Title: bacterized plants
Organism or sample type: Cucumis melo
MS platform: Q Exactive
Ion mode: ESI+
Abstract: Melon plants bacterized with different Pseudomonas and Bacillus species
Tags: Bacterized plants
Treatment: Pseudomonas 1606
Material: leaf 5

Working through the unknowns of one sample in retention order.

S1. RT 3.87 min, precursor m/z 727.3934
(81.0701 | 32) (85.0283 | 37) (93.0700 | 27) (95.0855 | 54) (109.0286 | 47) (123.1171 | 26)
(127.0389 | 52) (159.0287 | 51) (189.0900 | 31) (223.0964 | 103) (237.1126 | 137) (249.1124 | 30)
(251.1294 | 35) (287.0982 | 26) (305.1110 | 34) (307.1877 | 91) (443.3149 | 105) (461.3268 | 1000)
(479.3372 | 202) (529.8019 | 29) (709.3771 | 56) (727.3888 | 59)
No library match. No formula scored well. Fragments with one fitting formula: 127.0389 C6H7O3+, 95.0855 C7H11+.

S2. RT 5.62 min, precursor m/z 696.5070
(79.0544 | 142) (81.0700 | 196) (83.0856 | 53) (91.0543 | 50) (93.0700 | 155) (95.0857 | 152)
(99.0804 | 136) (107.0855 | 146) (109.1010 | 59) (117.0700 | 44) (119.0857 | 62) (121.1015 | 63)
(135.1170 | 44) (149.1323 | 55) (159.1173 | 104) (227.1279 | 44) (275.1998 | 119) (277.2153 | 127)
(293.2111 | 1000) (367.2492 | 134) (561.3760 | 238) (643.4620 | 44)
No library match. Ranked ion formulas (unconfirmed): C39H70NO9+ (90% of fragment height). Fragments with one fitting formula: 159.1173 C12H15+, 149.1323 C11H17+, 121.1015 C9H13+, 119.0857 C9H11+, 109.1010 C8H13+, 107.0855 C8H11+, 99.0804 C6H11O+, 95.0857 C7H11+, 93.0700 C7H9+, 83.0856 C6H11+, 81.0700 C6H9+, 79.0544 C6H7+.

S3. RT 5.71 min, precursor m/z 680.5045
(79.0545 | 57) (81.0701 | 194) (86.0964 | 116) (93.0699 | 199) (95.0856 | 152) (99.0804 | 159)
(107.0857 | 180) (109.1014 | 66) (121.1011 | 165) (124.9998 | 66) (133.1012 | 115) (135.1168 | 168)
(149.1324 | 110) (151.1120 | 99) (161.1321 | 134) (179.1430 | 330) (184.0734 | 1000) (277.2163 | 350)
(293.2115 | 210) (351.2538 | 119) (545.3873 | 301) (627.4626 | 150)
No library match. No formula scored well. Fragments with one fitting formula: 161.1321 C12H17+, 151.1120 C10H15O+, 149.1324 C11H17+, 135.1168 C10H15+, 133.1012 C10H13+, 121.1011 C9H13+, 109.1014 C8H13+, 107.0857 C8H11+, 99.0804 C6H11O+, 95.0856 C7H11+, 93.0699 C7H9+, 86.0964 C5H12N+, 81.0701 C6H9+, 79.0545 C6H7+.

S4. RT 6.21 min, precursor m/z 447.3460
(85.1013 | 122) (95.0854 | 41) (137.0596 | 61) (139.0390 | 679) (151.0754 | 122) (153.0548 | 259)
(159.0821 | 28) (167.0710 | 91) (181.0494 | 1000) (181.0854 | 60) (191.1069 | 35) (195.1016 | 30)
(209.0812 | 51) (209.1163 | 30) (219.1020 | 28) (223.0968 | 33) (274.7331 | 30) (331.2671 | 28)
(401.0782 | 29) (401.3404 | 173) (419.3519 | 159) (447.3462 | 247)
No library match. Ranked ion formulas (unconfirmed): C28H47O4+ (85% of fragment height). If C28H47O4+: fragments: 419.3519 C27H47O3+, 401.3404 C27H45O2+, 209.0812 C11H13O4+, 181.0854 C10H13O3+, 181.0494 C9H9O4+, 167.0710 C9H11O3+, 153.0548 C8H9O3+, 151.0754 C9H11O2+, 139.0390 C7H7O3+, 137.0596 C8H9O2+, 95.0854 C7H11+, 85.1013 C6H13+. Losses from the precursor: CO to 419.3519, CH2O2 to 401.3404.

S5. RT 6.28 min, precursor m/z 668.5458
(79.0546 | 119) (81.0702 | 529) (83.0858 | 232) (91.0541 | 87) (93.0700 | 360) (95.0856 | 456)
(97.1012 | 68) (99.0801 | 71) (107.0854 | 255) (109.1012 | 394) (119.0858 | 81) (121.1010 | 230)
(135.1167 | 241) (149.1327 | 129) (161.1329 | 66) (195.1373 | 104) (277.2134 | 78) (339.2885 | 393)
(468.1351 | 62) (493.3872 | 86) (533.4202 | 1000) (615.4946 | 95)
Best ion formula, uncertain: C39H74NO7+.
Annotated peaks: m/z 79.0546 C6H7+ | m/z 81.0702 C6H9+ | m/z 83.0858 C6H11+ | m/z 91.0541 C7H7+ | m/z 93.0700 C7H9+ | m/z 95.0856 C7H11+ | m/z 97.1012 C7H13+ | m/z 99.0801 C6H11O+ | m/z 107.0854 C8H11+ | m/z 109.1012 C8H13+ | m/z 119.0858 C9H11+ | m/z 121.1010 C9H13+ | m/z 135.1167 C10H15+ | m/z 149.1327 C11H17+ | m/z 161.1329 C12H17+ | m/z 195.1373 C12H19O2+ | m/z 339.2885 C21H39O3+ | m/z 493.3872 C30H53O5+

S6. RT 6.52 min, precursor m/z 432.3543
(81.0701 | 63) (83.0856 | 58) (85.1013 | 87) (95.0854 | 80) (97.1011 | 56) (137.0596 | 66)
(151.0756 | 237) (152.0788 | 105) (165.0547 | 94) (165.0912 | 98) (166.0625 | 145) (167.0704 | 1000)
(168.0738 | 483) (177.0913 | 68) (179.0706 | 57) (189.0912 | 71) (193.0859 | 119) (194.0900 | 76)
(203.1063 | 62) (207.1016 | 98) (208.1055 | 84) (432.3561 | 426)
Best ion formula, uncertain: C28H47O3+. What was isolated is the M+1 isotope of that ion.

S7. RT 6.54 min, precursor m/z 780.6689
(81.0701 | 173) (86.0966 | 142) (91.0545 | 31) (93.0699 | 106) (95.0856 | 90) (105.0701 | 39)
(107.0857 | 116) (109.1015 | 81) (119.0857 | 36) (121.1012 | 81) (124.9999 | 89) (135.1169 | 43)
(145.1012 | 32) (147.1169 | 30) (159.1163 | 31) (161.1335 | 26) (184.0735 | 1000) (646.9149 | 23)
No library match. No formula scored well. Fragments with one fitting formula: 121.1012 C9H13+, 109.1015 C8H13+, 107.0857 C8H11+, 95.0856 C7H11+, 93.0699 C7H9+, 86.0966 C5H12N+, 81.0701 C6H9+.

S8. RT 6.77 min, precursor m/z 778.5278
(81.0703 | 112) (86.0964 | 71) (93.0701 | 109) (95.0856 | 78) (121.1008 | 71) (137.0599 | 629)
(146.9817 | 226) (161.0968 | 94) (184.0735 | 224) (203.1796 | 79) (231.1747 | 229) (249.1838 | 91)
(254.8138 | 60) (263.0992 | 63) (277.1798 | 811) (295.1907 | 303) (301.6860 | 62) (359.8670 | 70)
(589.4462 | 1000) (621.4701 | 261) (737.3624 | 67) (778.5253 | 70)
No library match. No formula scored well. Fragments with one fitting formula: 137.0599 C8H9O2+, 121.1008 C9H13+, 95.0856 C7H11+, 93.0701 C7H9+, 86.0964 C5H12N+, 81.0703 C6H9+.

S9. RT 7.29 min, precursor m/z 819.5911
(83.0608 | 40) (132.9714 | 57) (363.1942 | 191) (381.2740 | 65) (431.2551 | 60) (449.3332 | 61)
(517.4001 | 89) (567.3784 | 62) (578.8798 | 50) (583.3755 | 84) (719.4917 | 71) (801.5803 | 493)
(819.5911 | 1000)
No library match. No formula scored well. Losses from the precursor: H2O to 801.5803. Fragments with one fitting formula: 83.0608 C4H7N2+.
